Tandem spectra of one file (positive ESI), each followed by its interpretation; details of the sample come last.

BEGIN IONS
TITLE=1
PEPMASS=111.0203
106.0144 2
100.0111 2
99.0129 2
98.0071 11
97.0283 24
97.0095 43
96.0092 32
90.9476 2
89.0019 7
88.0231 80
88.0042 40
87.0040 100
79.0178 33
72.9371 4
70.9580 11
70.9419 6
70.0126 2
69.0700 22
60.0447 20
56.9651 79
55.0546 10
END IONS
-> No formula scored well. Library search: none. RT 201 s.

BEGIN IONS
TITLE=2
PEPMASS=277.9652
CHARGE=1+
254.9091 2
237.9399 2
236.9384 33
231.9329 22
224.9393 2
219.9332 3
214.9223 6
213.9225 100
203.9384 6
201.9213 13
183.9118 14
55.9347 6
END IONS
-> Likely inorganic or metal-containing ion. Confidence 0.80. RT 197 s.

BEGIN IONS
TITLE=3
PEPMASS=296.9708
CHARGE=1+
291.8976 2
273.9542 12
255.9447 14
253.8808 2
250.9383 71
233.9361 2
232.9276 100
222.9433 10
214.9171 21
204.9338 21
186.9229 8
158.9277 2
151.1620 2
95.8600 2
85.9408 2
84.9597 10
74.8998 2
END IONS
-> Likely inorganic or metal-containing ion. Confidence 0.80. RT 190 s.

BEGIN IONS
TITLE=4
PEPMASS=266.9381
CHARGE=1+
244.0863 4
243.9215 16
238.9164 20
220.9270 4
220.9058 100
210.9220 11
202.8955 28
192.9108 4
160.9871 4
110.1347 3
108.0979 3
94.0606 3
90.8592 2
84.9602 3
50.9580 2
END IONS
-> Likely inorganic or metal-containing ion. Confidence 0.80. RT 200 s.

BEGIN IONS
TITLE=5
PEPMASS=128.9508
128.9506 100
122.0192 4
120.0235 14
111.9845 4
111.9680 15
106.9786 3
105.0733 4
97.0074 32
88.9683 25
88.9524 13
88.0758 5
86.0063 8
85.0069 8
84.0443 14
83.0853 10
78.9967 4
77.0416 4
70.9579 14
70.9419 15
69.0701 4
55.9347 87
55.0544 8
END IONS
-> Likely inorganic or metal-containing ion. Confidence 0.80. RT 168 s.

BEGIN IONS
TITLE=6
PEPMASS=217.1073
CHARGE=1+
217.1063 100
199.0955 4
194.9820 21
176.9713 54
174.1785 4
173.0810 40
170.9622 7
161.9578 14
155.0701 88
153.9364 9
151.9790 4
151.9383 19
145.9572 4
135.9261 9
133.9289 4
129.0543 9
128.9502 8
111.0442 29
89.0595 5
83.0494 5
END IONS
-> Ion formula probably C10H17O5+. Confidence 0.72. RT 232 s.
Candidates, with the chance of each: 44% Lactone G (AA-DEG), O=C1CCCCC(=O)OCCOCCO1 as [M+H]+; 7% bis(2-hydroxyethyl) hexanedioate, O=C(CCCCC(=O)OCCO)OCCO as [M+H-H2O]+; 49% other
Peak formulas, by exact mass: 83.0494 = C5H7O+; 89.0595 = C4H9O2+; 111.0442 = C6H7O2+; 129.0543 = C6H9O3+ loss of C4H8O2; 155.0701 = C8H11O3+ loss of C2H6O2; 173.0810 = C8H13O4+ loss of C2H4O; 199.0955 = C10H15O4+ loss of H2O; 217.1063 = C10H17O5+ precursor

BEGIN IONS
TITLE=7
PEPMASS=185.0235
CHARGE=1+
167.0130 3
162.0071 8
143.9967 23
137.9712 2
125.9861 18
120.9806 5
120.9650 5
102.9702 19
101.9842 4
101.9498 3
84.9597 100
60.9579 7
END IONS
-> Likely inorganic or metal-containing ion. Confidence 0.80. RT 186 s.

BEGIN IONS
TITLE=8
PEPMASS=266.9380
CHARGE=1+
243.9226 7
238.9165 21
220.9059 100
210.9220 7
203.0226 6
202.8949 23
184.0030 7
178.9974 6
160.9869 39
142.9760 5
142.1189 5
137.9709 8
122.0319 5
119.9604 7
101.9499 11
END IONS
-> Likely inorganic or metal-containing ion. Confidence 0.80. RT 250 s.

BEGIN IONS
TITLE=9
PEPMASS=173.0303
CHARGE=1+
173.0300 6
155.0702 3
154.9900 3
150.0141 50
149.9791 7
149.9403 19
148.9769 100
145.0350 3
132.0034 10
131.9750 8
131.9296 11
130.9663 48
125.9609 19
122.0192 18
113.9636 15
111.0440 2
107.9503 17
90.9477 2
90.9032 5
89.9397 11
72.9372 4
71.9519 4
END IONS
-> Likely inorganic or metal-containing ion. Confidence 0.80. RT 173 s.

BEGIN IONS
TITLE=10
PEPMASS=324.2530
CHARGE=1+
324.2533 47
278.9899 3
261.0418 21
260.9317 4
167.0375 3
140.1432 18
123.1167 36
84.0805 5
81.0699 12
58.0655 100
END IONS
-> Ion formula probably C19H34NO3+. Confidence 0.88. RT 236 s.
Candidates for C19H35NO4 [M+H-H2O]+, with the chance of each: 17% CC1(C)CC(OC(=O)CCCCCCCCC(=O)O)CC(C)(C)N1; 83% other
Peak formulas, by exact mass: 58.0655 = C3H8N+; 81.0699 = C6H9+; 84.0805 = C5H10N+; 123.1167 = C9H15+; 140.1432 = C9H18N+; 324.2533 = C19H34NO3+ precursor

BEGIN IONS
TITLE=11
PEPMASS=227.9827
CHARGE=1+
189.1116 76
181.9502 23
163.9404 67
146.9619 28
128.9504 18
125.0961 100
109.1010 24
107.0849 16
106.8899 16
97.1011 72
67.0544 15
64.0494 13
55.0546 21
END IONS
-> Likely inorganic or metal-containing ion. This scan alone may not settle the call. Confidence 0.78. RT 224 s.

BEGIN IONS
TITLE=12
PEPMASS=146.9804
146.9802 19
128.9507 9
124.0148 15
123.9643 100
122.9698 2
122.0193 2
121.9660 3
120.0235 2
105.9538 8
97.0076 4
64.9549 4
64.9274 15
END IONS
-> Likely inorganic or metal-containing ion. This scan alone may not settle the call. Confidence 0.78. RT 208 s.

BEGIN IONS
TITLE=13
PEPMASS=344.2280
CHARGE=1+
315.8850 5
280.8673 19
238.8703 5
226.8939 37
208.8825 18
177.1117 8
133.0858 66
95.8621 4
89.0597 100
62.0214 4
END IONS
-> [M+NH4]+ of C14H30O8, probably heptaethylene glycol, OCCOCCOCCOCCOCCOCCOCCO. Likely class: Organooxygen compounds. This scan alone may not settle the call. Confidence 0.89. RT 166 s.
Candidates for C14H30O8 [M+NH4]+, with the chance of each: 89% heptaethylene glycol, OCCOCCOCCOCCOCCOCCOCCO; 11% other
Peak formulas, by exact mass: 89.0597 = C4H9O2+ (*CCOCCO); 133.0858 = C6H13O3+ (*CCOCCOCCO); 177.1117 = C8H17O4+ (*CCOCCOCCOCCO)

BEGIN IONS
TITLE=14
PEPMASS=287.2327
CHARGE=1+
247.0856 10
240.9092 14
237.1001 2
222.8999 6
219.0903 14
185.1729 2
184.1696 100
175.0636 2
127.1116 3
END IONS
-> Candidate ion formulas, none certain: C15H31N2O3+ 0.15. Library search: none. RT 237 s.

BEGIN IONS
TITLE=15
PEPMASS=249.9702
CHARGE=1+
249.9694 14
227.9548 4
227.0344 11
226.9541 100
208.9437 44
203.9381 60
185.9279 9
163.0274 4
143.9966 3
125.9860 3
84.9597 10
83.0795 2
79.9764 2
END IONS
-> Likely inorganic or metal-containing ion. Confidence 0.80. RT 232 s.

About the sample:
Acquired on: Q Exactive
This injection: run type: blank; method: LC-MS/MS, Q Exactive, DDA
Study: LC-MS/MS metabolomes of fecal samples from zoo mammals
